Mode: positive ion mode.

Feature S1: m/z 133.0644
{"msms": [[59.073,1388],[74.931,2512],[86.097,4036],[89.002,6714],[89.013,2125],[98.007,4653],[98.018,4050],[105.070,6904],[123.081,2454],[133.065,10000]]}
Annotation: Neutral losses: CO to 105.070. By mass alone: 105.070 C8H9+, 86.097 C5H12N+. Possible markers: 86.097 (leucine or isoleucine immonium). No formula scored well. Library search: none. RT = 3.8 min

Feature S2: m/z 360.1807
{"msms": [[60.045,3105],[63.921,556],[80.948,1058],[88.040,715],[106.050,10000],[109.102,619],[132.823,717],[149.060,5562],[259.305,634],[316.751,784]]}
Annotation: Likely formula C20H25NO5 ([M+H]+, ion C20H26NO5+). A better scan would help confirm this. RT = 4.1 min.
Peaks: 149.060: C9H9O2+; 109.102: C8H13+; 106.050: C3H8NO3+; 88.040: C3H6NO2+; 60.045: C2H6NO+

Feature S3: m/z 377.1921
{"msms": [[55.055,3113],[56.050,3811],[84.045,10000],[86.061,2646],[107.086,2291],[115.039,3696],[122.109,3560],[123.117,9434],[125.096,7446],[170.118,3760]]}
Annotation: Best ion formula, uncertain: C19H30NaO6+. A better scan would help confirm this. RT = 4.0 min.
Peaks: 125.096: C8H13O+; 123.117: C9H15+; 115.039: C5H7O3+; 107.086: C8H11+; 55.055: C4H7+

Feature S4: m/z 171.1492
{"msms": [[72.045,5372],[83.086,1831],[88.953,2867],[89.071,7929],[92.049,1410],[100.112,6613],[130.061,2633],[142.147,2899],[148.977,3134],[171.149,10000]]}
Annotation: Likely formula C9H18N2O ([M+H]+, ion C9H19N2O+). RT = 4.0 min.
Chance of each structure for C9H18N2O [M+H]+: 3-Cyclohexyl-1,1-dimethylurea, CN(C)C(=O)NC1CCCCC1 (0.32); 1-Cyclohexyl-3-ethylurea, CCNC(=O)NC1CCCCC1 (0.04); something else (0.64)
Peaks: 171.149: C9H19N2O+ precursor; 100.112: C6H14N+ (C3H5NO lost); 92.049: C6H6N+ (C3H13NO lost); 89.071: C3H9N2O+ (C6H10 lost); 83.086: C6H11+ (C3H8N2O lost); 72.045: C3H6NO+ (C6H13N lost)

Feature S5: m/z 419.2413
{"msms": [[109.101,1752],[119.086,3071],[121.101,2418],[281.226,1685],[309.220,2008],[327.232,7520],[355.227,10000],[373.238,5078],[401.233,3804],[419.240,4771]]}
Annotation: [M+H]+ of C24H34O6; a weak lead is CC(C)C1=CC23CCC4C(C)(C(=O)O)CCCC4(C)C2CC1C(C(=O)O)C3C(=O)O or something close to it. RT = 3.7 min.
Chance of each structure for C24H34O6 [M+H]+: CC(C)C1=CC23CCC4C(C)(C(=O)O)CCCC4(C)C2CC1C(C(=O)O)C3C(=O)O (0.37); CC(C)C1=CC23CCC4C(C)(C(=O)O)CCCC4(C)C2CC1C(OC=O)C3C(=O)O (0.08); CC(C)C12C=C3C(CC4C(C)(C(=O)O)CCCC4(C)C3CC1)C(C(=O)O)C2C(=O)O (0.05); something else (0.50)
Peaks: 419.240: C24H35O6+ precursor; 401.233: C24H33O5+ (H2O lost); 373.238: C23H33O4+ (CH2O2 lost); 355.227: C23H31O3+ (CH2O2 + H2O lost); 327.232: C22H31O2+ (C2H4O4 lost); 309.220: C22H29O+ (C2H6O5 lost); 281.226: C21H29+ (C3H6O6 lost); 121.101: C9H13+; 119.086: C9H11+; 109.101: C8H13+

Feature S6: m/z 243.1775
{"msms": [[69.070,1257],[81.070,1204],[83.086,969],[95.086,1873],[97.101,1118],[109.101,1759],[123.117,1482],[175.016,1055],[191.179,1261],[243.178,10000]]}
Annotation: Likely formula C14H26OS ([M+H]+, ion C14H27OS+). A better scan would help confirm this. RT = 3.9 min.
Peaks: 243.178: C14H27OS+ precursor; 191.179: C14H23+ (H4OS lost); 123.117: C9H15+ (C5H12OS lost); 109.101: C8H13+ (C6H14OS lost); 97.101: C7H13+ (C7H14OS lost); 95.086: C7H11+ (C7H16OS lost); 83.086: C6H11+ (C8H16OS lost); 81.070: C6H9+ (C8H18OS lost); 69.070: C5H9+ (C9H18OS lost)

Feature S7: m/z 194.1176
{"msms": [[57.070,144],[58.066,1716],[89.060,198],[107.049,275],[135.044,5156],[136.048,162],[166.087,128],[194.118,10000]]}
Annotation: Likely formula C11H16NO2 ([M]+, ion C11H16NO2+). RT = 3.7 min.
Chance of each structure for C11H16NO2 [M]+: (4-carboxyphenyl)methyl-trimethylazanium, C[N+](C)(C)Cc1ccc(C(=O)O)cc1 (0.57); (3-carboxyphenyl)methyl-trimethylazanium, C[N+](C)(C)Cc1cccc(C(=O)O)c1 (0.06); something else (0.37)
Peaks: 194.118: C11H16NO2+ precursor; 135.044: C8H7O2+ (C3H9N lost); 107.049: C7H7O+ (C4H9NO lost); 58.066: C3H8N+ (C8H8O2 lost)

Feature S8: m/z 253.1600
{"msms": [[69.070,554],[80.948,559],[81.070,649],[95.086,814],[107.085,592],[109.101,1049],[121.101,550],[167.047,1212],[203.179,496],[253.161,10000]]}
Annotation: By mass alone: 121.101 C9H13+, 109.101 C8H13+, 107.085 C8H11+, 95.086 C7H11+, 81.070 C6H9+, 69.070 C5H9+. No formula scored well. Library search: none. RT = 3.6 min

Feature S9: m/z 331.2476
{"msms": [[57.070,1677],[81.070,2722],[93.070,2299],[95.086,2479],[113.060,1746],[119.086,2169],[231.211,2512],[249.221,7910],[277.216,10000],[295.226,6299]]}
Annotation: A weak lead: FA 18:1;O3, C18H34O5, [M+H]+. RT = 3.8 min.
Peaks: 295.226: C18H31O3+ (2 H2O lost); 277.216: C18H29O2+ (3 H2O lost); 249.221: C17H29O+ (CH6O4 lost); 231.211: C17H27+ (CH8O5 lost); 119.086: C9H11+; 113.060: C6H9O2+; 95.086: C7H11+; 93.070: C7H9+; 81.070: C6H9+; 57.070: C4H9+

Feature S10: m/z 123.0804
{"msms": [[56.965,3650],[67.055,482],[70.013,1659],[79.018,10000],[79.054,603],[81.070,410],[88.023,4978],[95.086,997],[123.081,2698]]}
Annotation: Likely formula C8H10O ([M+H]+, ion C8H11O+). RT = 3.6 min

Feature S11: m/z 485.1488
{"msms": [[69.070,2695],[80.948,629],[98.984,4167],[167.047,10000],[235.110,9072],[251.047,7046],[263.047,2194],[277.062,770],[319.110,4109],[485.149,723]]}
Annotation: Best ion formula, uncertain: C22H31O8P2+. RT = 4.0 min.
Chance of each structure for C22H30O8P2 [M+H]+: CC1(C)COP(=O)(OCC(C)(C)COP(=O)(Oc2ccccc2)Oc2ccccc2)OC1 (in silico) (0.19); something else (0.81)
Peaks: 485.149: C22H31O8P2+ precursor; 319.110: C17H20O4P+ (C5H11O4P lost); 277.062: C14H14O4P+; 263.047: C13H12O4P+; 251.047: C12H12O4P+; 235.110: C10H20O4P+; 167.047: C5H12O4P+; 98.984: H4O4P+; 69.070: C5H9+

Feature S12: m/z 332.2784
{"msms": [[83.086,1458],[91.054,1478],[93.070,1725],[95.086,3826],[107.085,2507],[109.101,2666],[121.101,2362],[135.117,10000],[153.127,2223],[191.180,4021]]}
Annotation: Likely formula C18H34O4 ([M+NH4]+, ion C18H38NO4+). RT = 3.9 min.
Chance of each structure for C18H34O4 [M+NH4]+: CC(C)CC(C)(C#CC(C)(CC(C)C)OCCO)OCCO (0.29); something else (0.71)
Peaks: 153.127: C10H17O+ (C8H21NO3 lost); 135.117: C10H15+ (C8H23NO4 lost); 121.101: C9H13+; 109.101: C8H13+; 107.085: C8H11+; 95.086: C7H11+; 93.070: C7H9+; 91.054: C7H7+; 83.086: C6H11+

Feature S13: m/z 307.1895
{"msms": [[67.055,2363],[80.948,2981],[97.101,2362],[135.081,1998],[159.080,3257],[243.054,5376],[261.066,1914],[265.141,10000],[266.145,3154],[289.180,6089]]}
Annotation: Best ion formula, uncertain: C18H27O4+. RT = 3.6 min.
Peaks: 289.180: C18H25O3+ (H2O lost); 159.080: C11H11O+ (C7H16O3 lost); 135.081: C9H11O+ (C9H16O3 lost); 97.101: C7H13+; 67.055: C5H7+

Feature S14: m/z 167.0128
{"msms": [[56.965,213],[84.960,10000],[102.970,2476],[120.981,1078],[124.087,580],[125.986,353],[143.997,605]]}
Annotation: Reads as inorganic or metal-containing ion. RT = 3.6 min

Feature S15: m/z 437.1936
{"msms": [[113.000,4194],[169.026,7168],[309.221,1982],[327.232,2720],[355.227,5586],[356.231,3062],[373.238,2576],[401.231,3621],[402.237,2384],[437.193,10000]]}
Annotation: Best ion formula, uncertain: C24H30NaO6+. A better scan would help confirm this. RT = 3.7 min

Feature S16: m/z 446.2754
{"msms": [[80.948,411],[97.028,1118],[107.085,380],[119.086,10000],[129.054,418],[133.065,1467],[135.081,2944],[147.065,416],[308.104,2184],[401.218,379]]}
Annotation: Best ion formula, uncertain: C22H40NO8+. This ion alone may not settle the call. RT = 3.9 min.
Peaks: 147.065: C6H11O4+; 135.081: C9H11O+; 133.065: C9H9O+; 129.054: C6H9O3+; 119.086: C9H11+; 97.028: C5H5O2+

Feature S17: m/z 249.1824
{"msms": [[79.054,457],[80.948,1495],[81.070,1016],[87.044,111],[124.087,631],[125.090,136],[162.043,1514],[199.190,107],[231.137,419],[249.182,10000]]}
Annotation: The ion is C14H26NaO2+. This ion alone may not settle the call. RT = 3.9 min

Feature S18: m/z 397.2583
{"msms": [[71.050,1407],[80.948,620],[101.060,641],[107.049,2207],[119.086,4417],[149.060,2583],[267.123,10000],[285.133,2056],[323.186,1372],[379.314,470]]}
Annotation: Tentatively CC(C)(C)c1cc(CCC(=O)OCC(CO)(CO)CO)cc(C(C)(C)C)c1O (C22H36O6, [M+H]+). RT = 3.7 min.
Chance of each structure for C22H36O6 [M+H]+: CC(C)(C)c1cc(CCC(=O)OCC(CO)(CO)CO)cc(C(C)(C)C)c1O (0.68); CC(C)(C)c1cc(CCC(=O)C(O)C(CO)(CO)CO)cc(C(C)(C)C)c1O (0.03); something else (0.29)
Peaks: 323.186: C18H27O5+ (C4H10O lost); 285.133: C14H21O6+ (C8H16 lost); 267.123: C14H19O5+ (C8H18O lost); 149.060: C9H9O2+; 119.086: C9H11+; 107.049: C7H7O+; 101.060: C5H9O2+; 71.050: C4H7O+

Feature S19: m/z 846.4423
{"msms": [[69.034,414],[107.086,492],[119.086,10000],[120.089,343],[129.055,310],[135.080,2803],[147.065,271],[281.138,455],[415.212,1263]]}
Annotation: Best ion formula, uncertain: C48H64NO12+. This ion alone may not settle the call. RT = 3.9 min.
Peaks: 415.212: C24H31O6+; 281.138: C15H21O5+; 135.080: C9H11O+; 119.086: C9H11+; 107.086: C8H11+; 69.034: C4H5O+

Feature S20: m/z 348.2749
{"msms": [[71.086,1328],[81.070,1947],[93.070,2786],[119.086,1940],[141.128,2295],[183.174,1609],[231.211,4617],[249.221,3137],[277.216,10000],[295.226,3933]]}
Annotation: A weak lead: FA 18:1;O3, C18H34O5, [M+NH4]+. RT = 3.8 min.
Peaks: 295.226: C18H31O3+ (2 H2O + NH3 lost); 277.216: C18H29O2+ (H9NO3 lost); 249.221: C17H29O+ (CH9NO4 lost); 231.211: C17H27+ (CH11NO5 lost); 183.174: C12H23O+ (C6H15NO4 lost); 141.128: C9H17O+; 119.086: C9H11+; 93.070: C7H9+; 81.070: C6H9+; 71.086: C5H11+

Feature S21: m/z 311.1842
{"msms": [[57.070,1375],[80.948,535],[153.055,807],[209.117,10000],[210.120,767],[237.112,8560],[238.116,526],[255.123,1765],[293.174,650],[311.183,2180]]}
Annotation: Likely formula C17H26O5 ([M+H]+, ion C17H27O5+). RT = 3.6 min.
Peaks: 311.183: C17H27O5+ precursor; 293.174: C17H25O4+ (H2O lost); 255.123: C13H19O5+ (C4H8 lost); 237.112: C13H17O4+ (C4H10O lost); 209.117: C12H17O3+ (C5H10O2 lost); 153.055: C8H9O3+ (C9H18O2 lost); 57.070: C4H9+

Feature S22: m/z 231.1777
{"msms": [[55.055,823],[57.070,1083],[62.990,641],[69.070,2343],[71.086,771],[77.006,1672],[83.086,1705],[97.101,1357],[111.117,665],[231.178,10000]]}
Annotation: Likely formula C13H26OS ([M+H]+, ion C13H27OS+). RT = 3.9 min.
Chance of each structure for C13H26OS [M+H]+: 1-sulfinyltridecane, CCCCCCCCCCCCC=S=O (0.11); something else (0.89)
Peaks: 231.178: C13H27OS+ precursor; 111.117: C8H15+ (C5H12OS lost); 97.101: C7H13+ (C6H14OS lost); 83.086: C6H11+ (C7H16OS lost); 77.006: C2H5OS+ (C11H22 lost); 71.086: C5H11+ (C8H16OS lost); 69.070: C5H9+ (C8H18OS lost); 62.990: CH3OS+ (C12H24 lost); 57.070: C4H9+ (C9H18OS lost); 55.055: C4H7+ (C9H20OS lost)

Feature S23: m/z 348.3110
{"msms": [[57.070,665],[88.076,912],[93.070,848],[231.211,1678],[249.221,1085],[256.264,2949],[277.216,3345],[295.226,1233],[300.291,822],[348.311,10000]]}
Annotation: The ion is C19H42NO4+. A better scan would help confirm this. RT = 3.7 min.
Peaks: 348.311: C19H42NO4+ precursor; 300.291: C18H38NO2+ (CH4O2 lost); 256.264: C16H34NO+ (C3H8O3 lost); 249.221: C17H29O+ (C2H13NO3 lost); 231.211: C17H27+ (C2H15NO4 lost); 93.070: C7H9+; 88.076: C4H10NO+; 57.070: C4H9+

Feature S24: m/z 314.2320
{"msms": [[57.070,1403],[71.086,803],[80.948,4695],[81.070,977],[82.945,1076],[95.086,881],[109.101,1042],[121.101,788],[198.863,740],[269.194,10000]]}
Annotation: The ion is C17H32NO4+. A better scan would help confirm this. Much of the strong signal is not assigned to this ion. RT = 4.0 min

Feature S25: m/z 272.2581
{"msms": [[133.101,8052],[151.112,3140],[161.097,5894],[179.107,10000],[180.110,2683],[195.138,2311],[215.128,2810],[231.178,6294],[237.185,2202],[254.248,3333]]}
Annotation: Best ion formula, uncertain: C16H34NO2+. Much of the strong signal is not assigned to this ion. RT = 3.9 min

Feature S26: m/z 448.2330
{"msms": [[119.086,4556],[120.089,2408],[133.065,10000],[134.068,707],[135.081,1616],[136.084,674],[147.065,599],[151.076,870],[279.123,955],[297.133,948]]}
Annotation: Likely formula C24H30O7 ([M+NH4]+, ion C24H34NO7+). RT = 3.8 min.
Peaks: 297.133: C15H21O6+ (C9H13NO lost); 279.123: C15H19O5+ (C9H15NO2 lost); 151.076: C9H11O2+; 147.065: C6H11O4+; 135.081: C9H11O+; 133.065: C9H9O+; 119.086: C9H11+

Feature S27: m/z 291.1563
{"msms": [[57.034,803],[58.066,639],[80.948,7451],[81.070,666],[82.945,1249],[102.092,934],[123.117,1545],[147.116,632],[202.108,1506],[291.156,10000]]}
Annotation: Best ion formula, uncertain: C15H24NaO4+. A better scan would help confirm this. RT = 4.0 min

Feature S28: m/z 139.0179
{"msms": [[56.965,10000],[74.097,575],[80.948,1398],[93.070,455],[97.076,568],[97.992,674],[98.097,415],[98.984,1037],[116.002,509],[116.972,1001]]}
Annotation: Reads as inorganic or metal-containing ion. RT = 4.0 min

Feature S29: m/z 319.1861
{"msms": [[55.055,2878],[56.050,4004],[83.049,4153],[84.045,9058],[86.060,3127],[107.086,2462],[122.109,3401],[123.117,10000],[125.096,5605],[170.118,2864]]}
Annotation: Likely formula C14H23NO6 ([M+NH4]+, ion C14H27N2O6+). This ion alone may not settle the call. RT = 3.9 min.
Peaks: 170.118: C9H16NO2+ (C5H11NO4 lost); 125.096: C8H13O+ (C6H14N2O5 lost); 123.117: C9H15+ (C5H12N2O6 lost); 107.086: C8H11+; 86.060: C4H8NO+; 84.045: C4H6NO+; 83.049: C5H7O+; 56.050: C3H6N+; 55.055: C4H7+

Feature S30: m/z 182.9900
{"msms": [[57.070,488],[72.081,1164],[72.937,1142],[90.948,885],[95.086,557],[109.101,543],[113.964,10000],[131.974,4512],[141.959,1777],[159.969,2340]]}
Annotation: Reads as inorganic or metal-containing ion. RT = 4.0 min

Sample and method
Source given for the study: environmental samples
Instrument: Q Exactive
Preparation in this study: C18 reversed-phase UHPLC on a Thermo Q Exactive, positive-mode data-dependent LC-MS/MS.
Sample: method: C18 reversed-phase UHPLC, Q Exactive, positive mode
Title: EMP 500 Metabolomics
Keywords: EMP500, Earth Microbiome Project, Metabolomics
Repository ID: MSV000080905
